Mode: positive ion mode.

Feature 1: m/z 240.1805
73.0283 5 C3H5O2+
81.0700 3
85.0283 5 C4H5O2+
87.0441 5 C4H7O2+
89.0596 66 C4H9O2+
90.0628 3
97.0284 4
99.0441 4 C5H7O2+
102.1277 13
107.0702 6 C4H11O3+
127.0389 5
133.0858 33
144.9974 16
151.0965 5 C6H15O4+
154.0497 4
163.0756 3
171.0129 17
177.1122 7 C8H17O4+
181.0495 6
182.0462 3
191.0389 6
194.0806 7
195.1227 100 C8H19O5+
196.0602 3
196.1254 4
200.0437 10
205.0716 3
216.9780 6
ID: Ion C10H26NO5+, likely [M+NH4]+ of C10H22O5; structure open. Retention 22 s.
Ranked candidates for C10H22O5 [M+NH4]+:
21% 3,6,9,12-Tetraoxatetradecan-1-ol, CCOCCOCCOCCOCCO
79% something else

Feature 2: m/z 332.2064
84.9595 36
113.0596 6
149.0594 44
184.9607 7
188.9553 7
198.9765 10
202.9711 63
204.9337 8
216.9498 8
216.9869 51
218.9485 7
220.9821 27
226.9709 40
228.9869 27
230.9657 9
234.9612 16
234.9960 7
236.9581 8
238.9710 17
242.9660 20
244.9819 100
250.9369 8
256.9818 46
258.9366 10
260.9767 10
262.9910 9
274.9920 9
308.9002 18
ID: Tentative composition C16H30NO6+. The call may need more than this one scan. Much of the strong signal is not assigned to this ion. Retention 14 s.

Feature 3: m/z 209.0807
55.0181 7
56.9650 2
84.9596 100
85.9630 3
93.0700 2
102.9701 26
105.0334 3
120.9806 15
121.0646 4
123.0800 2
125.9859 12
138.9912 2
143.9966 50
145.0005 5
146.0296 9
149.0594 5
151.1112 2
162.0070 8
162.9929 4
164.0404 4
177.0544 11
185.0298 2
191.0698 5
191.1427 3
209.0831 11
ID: Ion formula C11H13O4+; adduct and structure open. This scan alone may not settle the call. Much of the strong signal is not assigned to this ion. Retention 14 s.

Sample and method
Source given for the study: built environment
MS platform: Q Exactive
Sample: material: cloth surface swab; setting: research building; surface location: 2nd floor west lounge; extract: 50% ethanol; method: C18 positive ESI Q Exactive Plus
Project: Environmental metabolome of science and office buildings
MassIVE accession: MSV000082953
